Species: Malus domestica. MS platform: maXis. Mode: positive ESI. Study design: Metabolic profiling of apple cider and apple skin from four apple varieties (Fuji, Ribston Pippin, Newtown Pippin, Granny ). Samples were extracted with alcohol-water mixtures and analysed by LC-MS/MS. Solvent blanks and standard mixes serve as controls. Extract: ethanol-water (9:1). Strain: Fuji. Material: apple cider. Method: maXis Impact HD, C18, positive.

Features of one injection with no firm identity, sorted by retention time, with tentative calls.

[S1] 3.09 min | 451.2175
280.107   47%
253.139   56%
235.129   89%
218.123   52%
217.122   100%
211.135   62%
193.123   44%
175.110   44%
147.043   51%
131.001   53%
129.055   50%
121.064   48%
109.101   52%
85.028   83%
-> Tentative composition C20H35O11+. A better scan would help confirm this.

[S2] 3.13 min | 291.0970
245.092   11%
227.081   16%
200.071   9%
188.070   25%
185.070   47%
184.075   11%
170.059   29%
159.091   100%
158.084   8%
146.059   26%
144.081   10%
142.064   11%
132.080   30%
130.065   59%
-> Tentatively Malonyltryptophan, O=C(O)CC(=O)NC(Cc1c[nH]c2ccccc12)C(=O)O (C14H14N2O5, [M+H]+). Class: Carboxylic acids and derivatives.
Peak formulas, by exact mass: m/z 130.065 C9H8N+; m/z 132.080 C9H10N+; m/z 142.064 C10H8N+; m/z 144.081 C10H10N+; m/z 146.059 C9H8NO+; m/z 159.091 C10H11N2+; m/z 170.059 C11H8NO+; m/z 184.075 C12H10NO+; m/z 185.070 C11H9N2O+; m/z 188.070 C11H10NO2+; m/z 200.071 C12H10NO2+ (loss of C2H5NO3); m/z 227.081 C13H11N2O2+ (loss of CH2O2 + H2O); m/z 245.092 C13H13N2O3+ (loss of CH2O2)
Chance of each structure for C14H14N2O5 [M+H]+: 67% Malonyltryptophan, O=C(O)CC(=O)NC(Cc1c[nH]c2ccccc12)C(=O)O; 33% something else

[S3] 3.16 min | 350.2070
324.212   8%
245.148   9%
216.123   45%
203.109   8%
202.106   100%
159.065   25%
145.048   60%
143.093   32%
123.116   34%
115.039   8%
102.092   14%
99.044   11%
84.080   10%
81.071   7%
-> Likely formula C18H27N3O4 ([M+H]+, ion C18H28N3O4+). A better scan would help confirm this.
Peak formulas, by exact mass: m/z 81.071 C6H9+; m/z 84.080 C5H10N+; m/z 99.044 C5H7O2+; m/z 115.039 C5H7O3+; m/z 123.116 C9H15+; m/z 159.065 C7H11O4+; m/z 202.106 C9H16NO4+; m/z 216.123 C10H18NO4+; m/z 245.148 C11H21N2O4+

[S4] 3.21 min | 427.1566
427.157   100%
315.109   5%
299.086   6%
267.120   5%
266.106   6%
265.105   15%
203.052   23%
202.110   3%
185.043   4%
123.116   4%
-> Likely formula C18H28O10 ([M+Na]+, ion C18H28NaO10+). A better scan would help confirm this.
Peak formulas, by exact mass: m/z 123.116 C9H15+; m/z 185.043 C8H9O5+; m/z 203.052 C6H12NaO6+; m/z 427.157 C18H28NaO10+ (precursor)

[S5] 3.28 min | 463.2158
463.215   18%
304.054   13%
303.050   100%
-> Composition C19H36NaO11+; not identified further. A better scan would help confirm this. Some main peaks are unassigned, so the spectrum may be mixed.

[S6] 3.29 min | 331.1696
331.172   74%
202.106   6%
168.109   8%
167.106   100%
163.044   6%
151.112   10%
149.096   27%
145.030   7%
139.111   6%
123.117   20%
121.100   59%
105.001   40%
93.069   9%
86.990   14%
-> By mass alone: 151.112 C10H15O+, 123.117 C9H15+, 121.100 C9H13+, 93.069 C7H9+. Formula candidates: C15H27N2O4S+, score 0.14.

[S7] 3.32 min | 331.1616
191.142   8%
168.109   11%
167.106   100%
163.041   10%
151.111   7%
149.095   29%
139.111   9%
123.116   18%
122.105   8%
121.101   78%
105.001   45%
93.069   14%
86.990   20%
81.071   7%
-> By mass alone: 123.116 C9H15+, 121.101 C9H13+, 81.071 C6H9+.

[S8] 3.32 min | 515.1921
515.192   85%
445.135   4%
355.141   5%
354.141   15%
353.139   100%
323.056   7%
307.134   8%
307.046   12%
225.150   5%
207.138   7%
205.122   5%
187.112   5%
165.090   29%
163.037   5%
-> Tentative composition C22H36NaO10S+.
Peak formulas, by exact mass: m/z 163.037 C7H8NaO3+; m/z 165.090 C10H13O2+; m/z 187.112 C13H15O+; m/z 205.122 C13H17O2+; m/z 207.138 C13H19O2+; m/z 323.056 C13H16NaO6S+; m/z 353.139 C16H26NaO5S+; m/z 515.192 C22H36NaO10S+ (precursor)

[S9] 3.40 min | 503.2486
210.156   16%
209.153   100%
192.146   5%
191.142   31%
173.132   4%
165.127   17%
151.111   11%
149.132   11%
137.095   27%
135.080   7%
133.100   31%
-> [M+H]+ of C24H38O11; a weak lead is CC1=C(C=CC(C)OC2OC(COC3OCC(O)C(O)C3O)C(O)C(O)C2O)C(C)(C)CC(=O)C1 or something close to it. Class: Fatty Acyls.
Peak formulas, by exact mass: m/z 133.100 C10H13+; m/z 135.080 C9H11O+; m/z 137.095 C9H13O+; m/z 149.132 C11H17+; m/z 151.111 C10H15O+; m/z 165.127 C11H17O+; m/z 173.132 C13H17+; m/z 191.142 C13H19O+; m/z 209.153 C13H21O2+
Chance of each structure for C24H38O11 [M+H]+: 25% CC1=C(C=CC(C)OC2OC(COC3OCC(O)C(O)C3O)C(O)C(O)C2O)C(C)(C)CC(=O)C1; 7% CC1=CC(=O)CC(C)(C)C1C=CC(C)OC1OC(COC2OC(CO)C(O)C2O)C(O)C(O)C1O; 5% CC1=C(C=CC(C)OC2OC(CO)C(O)C(O)C2OC2OCC(O)(CO)C2O)C(C)(C)CC(=O)C1; 3% 3-Oxo-alpha-ionol 9-[apiosyl-(1->6)-glucoside], CC1=CC(=O)CC(C)(C)C1C=CC(C)OC1OC(COC2OCC(O)(CO)C2O)C(O)C(O)C1O; 60% something else

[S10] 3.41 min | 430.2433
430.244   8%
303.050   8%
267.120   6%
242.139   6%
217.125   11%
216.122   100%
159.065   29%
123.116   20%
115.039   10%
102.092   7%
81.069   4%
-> Likely COC(=O)CCC(=O)OCCN1C(C)(C)CC(OC(=O)CCC(=O)OC)CC1(C)C (C21H35NO8, [M+H]+). Class: Carboxylic acids and derivatives.
Peak formulas, by exact mass: m/z 81.069 C6H9+; m/z 102.092 C5H12NO+; m/z 115.039 C5H7O3+ (*C(=O)CCC(=O)OC); m/z 123.116 C9H15+; m/z 159.065 C7H11O4+ (*CCOC(=O)CCC(=O)OC); m/z 216.122 C10H18NO4+; m/z 242.139 C12H20NO4+; m/z 267.120 C14H19O5+; m/z 430.244 C21H36NO8+ (precursor)
Chance of each structure for C21H35NO8 [M+H]+: 77% COC(=O)CCC(=O)OCCN1C(C)(C)CC(OC(=O)CCC(=O)OC)CC1(C)C; 23% something else

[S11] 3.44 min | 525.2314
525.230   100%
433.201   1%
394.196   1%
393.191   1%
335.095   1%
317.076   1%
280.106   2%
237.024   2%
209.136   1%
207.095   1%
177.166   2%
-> Likely formula C24H38O11 ([M+Na]+, ion C24H38NaO11+). A better scan would help confirm this.
Peak formulas, by exact mass: m/z 209.136 C9H21O5+; m/z 237.024 C7H9O9+; m/z 393.191 C21H29O7+; m/z 433.201 C18H34NaO10+ (loss of C6H4O); m/z 525.230 C24H38NaO11+ (precursor)
Chance of each structure for C24H38O11 [M+Na]+: 11% CC1=C(C=CC(C)OC2OC(COC3OCC(O)C(O)C3O)C(O)C(O)C2O)C(C)(C)CC(=O)C1; 3% CC(=O)C=CC1=C(C)CC(OC2OC(COC3OCC(O)(CO)C3O)C(O)C(O)C2O)CC1(C)C; 3% CC(=O)C=CC1=C(C)C(OC2OC(COC3OC(CO)C(O)C3O)C(O)C(O)C2O)CCC1(C)C; 83% something else

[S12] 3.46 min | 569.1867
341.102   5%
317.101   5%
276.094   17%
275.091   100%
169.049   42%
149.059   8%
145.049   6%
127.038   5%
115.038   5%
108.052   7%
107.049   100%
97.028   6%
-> Likely formula C26H32O14 ([M+H]+, ion C26H33O14+). Class: Flavonoids.
Peak formulas, by exact mass: m/z 97.028 C5H5O2+; m/z 107.049 C7H7O+; m/z 115.038 C5H7O3+; m/z 127.038 C6H7O3+; m/z 145.049 C6H9O4+; m/z 149.059 C9H9O2+; m/z 169.049 C8H9O4+; m/z 275.091 C15H15O5+; m/z 317.101 C17H17O6+; m/z 341.102 C19H17O6+
Chance of each structure for C26H32O14 [M+H]+: 30% O=C(CCc1ccc(O)cc1)c1c(O)cc(O)cc1OC1OC(COC2OCC(O)C(O)C2O)C(O)C(O)C1O; 4% Phloretin xylosyl-galactoside, O=C(CCc1ccc(O)cc1)c1c(O)cc(O)cc1OC1OC(CO)C(O)C(O)C1OC1OC(CO)C(O)C1O; 66% something else

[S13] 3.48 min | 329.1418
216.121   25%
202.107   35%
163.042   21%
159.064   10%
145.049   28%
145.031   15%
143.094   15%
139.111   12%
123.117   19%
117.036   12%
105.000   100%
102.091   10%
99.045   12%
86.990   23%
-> By mass alone: 123.117 C9H15+, 99.045 C5H7O2+.

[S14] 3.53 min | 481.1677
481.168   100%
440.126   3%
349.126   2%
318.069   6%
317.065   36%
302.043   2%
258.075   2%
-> Composition C21H30NaO11+; not identified further. A better scan would help confirm this.

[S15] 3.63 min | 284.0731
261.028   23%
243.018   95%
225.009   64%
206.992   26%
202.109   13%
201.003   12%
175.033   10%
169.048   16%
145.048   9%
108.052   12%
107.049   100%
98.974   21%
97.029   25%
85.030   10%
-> Likely metal adduct ion.

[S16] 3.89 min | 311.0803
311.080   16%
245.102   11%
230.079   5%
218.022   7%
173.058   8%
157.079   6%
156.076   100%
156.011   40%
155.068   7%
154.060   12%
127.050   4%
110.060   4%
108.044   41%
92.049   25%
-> Likely Sulfadimethoxine, COc1cc(NS(=O)(=O)c2ccc(N)cc2)nc(OC)n1 (C12H14N4O4S, [M+H]+). Class: Benzene and substituted derivatives.
Peak formulas, by exact mass: m/z 92.049 C6H6N+ (*c1ccc(N)cc1); m/z 108.044 C6H6NO+; m/z 110.060 C6H8NO+; m/z 127.050 C5H7N2O2+; m/z 154.060 C6H8N3O2+ (*Nc1cc(OC)nc(OC)n1); m/z 156.011 C6H6NO2S+ (*S(=O)(=O)c1ccc(N)cc1); m/z 156.076 C6H10N3O2+ (*Nc1cc(OC)nc(OC)n1); m/z 218.022 C6H8N3O4S+ (*S(=O)(=O)Nc1cc(OC)nc(OC)n1); m/z 245.102 C12H13N4O2+ (loss of H2O2S); m/z 311.080 C12H15N4O4S+ (precursor)
Chance of each structure for C12H14N4O4S [M+H]+: 79% Sulfadimethoxine, COc1cc(NS(=O)(=O)c2ccc(N)cc2)nc(OC)n1; 9% sulphamoprine, COc1cc(OC)nc(NS(=O)(=O)c2ccc(N)cc2)n1; 5% Sulfadoxine, COc1ncnc(NS(=O)(=O)c2ccc(N)cc2)c1OC; 7% something else

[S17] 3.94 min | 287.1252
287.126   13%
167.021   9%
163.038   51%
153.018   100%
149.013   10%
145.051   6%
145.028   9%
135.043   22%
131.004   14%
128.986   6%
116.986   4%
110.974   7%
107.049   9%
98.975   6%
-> Reads as calcium adduct ion (CaC9H24N2O4Na+).

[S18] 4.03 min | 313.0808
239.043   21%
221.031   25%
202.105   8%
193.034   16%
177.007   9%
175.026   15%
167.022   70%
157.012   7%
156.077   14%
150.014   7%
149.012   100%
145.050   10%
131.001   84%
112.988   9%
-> Likely metal adduct ion.

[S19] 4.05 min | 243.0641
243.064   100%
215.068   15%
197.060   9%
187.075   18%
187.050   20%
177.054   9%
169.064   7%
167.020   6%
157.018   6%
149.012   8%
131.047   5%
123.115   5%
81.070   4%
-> Likely formula C14H10O4 ([M+H]+, ion C14H11O4+).
Peak formulas, by exact mass: m/z 169.064 C12H9O+ (loss of C2H2O3); m/z 177.054 C10H9O3+ (loss of C4H2O); m/z 187.075 C12H11O2+ (loss of C2O2); m/z 197.060 C13H9O2+ (loss of CH2O2); m/z 215.068 C13H11O3+ (loss of CO); m/z 243.064 C14H11O4+ (precursor)

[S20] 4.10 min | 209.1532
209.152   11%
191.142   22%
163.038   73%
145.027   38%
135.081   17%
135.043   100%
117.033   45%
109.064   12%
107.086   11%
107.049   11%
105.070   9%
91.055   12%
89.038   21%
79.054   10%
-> Likely formula C13H20O2 ([M+H]+, ion C13H21O2+). Some main peaks are unassigned, so the spectrum may be mixed.

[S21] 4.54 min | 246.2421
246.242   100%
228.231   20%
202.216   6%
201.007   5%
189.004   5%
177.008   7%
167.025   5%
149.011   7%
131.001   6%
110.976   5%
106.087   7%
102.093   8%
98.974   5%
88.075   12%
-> Composition C14H32NO2+; not identified further. A better scan would help confirm this.

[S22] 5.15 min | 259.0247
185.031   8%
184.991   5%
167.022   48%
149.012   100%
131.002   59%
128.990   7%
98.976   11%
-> Likely metal adduct ion.

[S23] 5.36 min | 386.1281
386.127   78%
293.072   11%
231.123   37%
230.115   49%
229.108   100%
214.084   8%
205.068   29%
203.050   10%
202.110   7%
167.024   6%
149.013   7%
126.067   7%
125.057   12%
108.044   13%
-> Likely formula C18H19N5O3S ([M+H]+, ion C18H20N5O3S+).
Peak formulas, by exact mass: m/z 108.044 C6H6NO+; m/z 125.057 C5H7N3O+•; m/z 203.050 C10H9N3S+•; m/z 205.068 C12H13OS+; m/z 229.108 C12H13N4O+; m/z 231.123 C12H15N4O+; m/z 293.072 C17H13N2OS+ (loss of CH7N3O2); m/z 386.127 C18H20N5O3S+ (precursor)

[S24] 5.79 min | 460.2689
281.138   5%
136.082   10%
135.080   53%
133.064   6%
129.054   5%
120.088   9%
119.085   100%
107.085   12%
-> By mass alone: 119.085 C9H11+. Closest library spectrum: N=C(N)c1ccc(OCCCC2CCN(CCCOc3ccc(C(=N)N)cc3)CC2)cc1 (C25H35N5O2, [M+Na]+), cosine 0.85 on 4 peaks; too weak to name it.

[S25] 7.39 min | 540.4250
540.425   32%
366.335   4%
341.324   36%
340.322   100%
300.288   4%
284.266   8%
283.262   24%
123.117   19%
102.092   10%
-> Likely formula C31H57NO6 ([M+H]+, ion C31H58NO6+). Class: Fatty Acyls.
Peak formulas, by exact mass: m/z 102.092 C5H12NO+; m/z 123.117 C9H15+; m/z 283.262 C18H35O2+; m/z 300.288 C18H38NO2+; m/z 340.322 C21H42NO2+; m/z 366.335 C23H44NO2+; m/z 540.425 C31H58NO6+ (precursor)
Chance of each structure for C31H57NO6 [M+H]+: 23% CCCCCCCCCCCCCCCC(=O)OCCN1C(C)(C)CC(OC(=O)CCC(=O)O)CC1(C)C (in silico); 77% something else

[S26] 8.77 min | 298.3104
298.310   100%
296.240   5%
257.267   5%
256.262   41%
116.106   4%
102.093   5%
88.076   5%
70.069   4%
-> Likely formula C19H39NO ([M+H]+, ion C19H40NO+). Class: Fatty Acyls.
Peak formulas, by exact mass: m/z 88.076 C4H10NO+; m/z 116.106 C6H14NO+; m/z 256.262 C16H34NO+ (loss of C3H6); m/z 298.310 C19H40NO+ (precursor)
Chance of each structure for C19H39NO [M+H]+: 15% Hexadecanoic acid propylamide, CCCCCCCCCCCCCCCC(=O)NCCC; 9% Palmitoylisopropylamide, CCCCCCCCCCCCCCCC(=O)NC(C)C; 76% something else

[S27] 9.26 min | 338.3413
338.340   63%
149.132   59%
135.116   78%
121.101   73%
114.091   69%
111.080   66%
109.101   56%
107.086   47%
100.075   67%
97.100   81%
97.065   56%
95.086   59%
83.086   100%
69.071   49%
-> Likely formula C22H43NO ([M+H]+, ion C22H44NO+). Class: Fatty Acyls.
Peak formulas, by exact mass: m/z 69.071 C5H9+; m/z 83.086 C6H11+; m/z 95.086 C7H11+; m/z 97.065 C6H9O+; m/z 97.100 C7H13+; m/z 100.075 C5H10NO+; m/z 107.086 C8H11+; m/z 109.101 C8H13+; m/z 111.080 C7H11O+; m/z 114.091 C6H12NO+; m/z 121.101 C9H13+; m/z 135.116 C10H15+; m/z 149.132 C11H17+; m/z 338.340 C22H44NO+ (precursor)

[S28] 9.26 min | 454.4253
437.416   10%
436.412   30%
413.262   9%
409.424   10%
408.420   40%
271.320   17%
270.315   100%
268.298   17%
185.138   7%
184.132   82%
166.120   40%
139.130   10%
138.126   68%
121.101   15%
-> [M+H]+ of C28H55NO3; a weak lead is 10-(octadecylamino)-10-oxodecanoic acid, CCCCCCCCCCCCCCCCCCNC(=O)CCCCCCCCC(=O)O or something close to it. Class: Fatty Acyls.
Peak formulas, by exact mass: m/z 121.101 C9H13+; m/z 138.126 C9H16N+; m/z 184.132 C10H18NO2+; m/z 268.298 C18H38N+; m/z 270.315 C18H40N+; m/z 408.420 C27H54NO+ (loss of CH2O2); m/z 436.412 C28H54NO2+ (loss of H2O)
Chance of each structure for C28H55NO3 [M+H]+: 68% 10-(octadecylamino)-10-oxodecanoic acid, CCCCCCCCCCCCCCCCCCNC(=O)CCCCCCCCC(=O)O; 32% something else

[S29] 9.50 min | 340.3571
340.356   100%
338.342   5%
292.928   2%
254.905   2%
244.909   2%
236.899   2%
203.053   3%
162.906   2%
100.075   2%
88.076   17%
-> Composition C22H46NO+; not identified further. A better scan would help confirm this.
Peak formulas, by exact mass: m/z 88.076 C4H10NO+; m/z 100.075 C5H10NO+; m/z 340.356 C22H46NO+ (precursor)
Chance of each structure for C22H45NO [M+H]+: 15% Docosanamide, CCCCCCCCCCCCCCCCCCCCCC(N)=O; 4% 4-octadecylmorpholine, CCCCCCCCCCCCCCCCCCN1CCOCC1; 3% 4-(16-methylheptadecyl)morpholine, CC(C)CCCCCCCCCCCCCCCN1CCOCC1; 78% something else
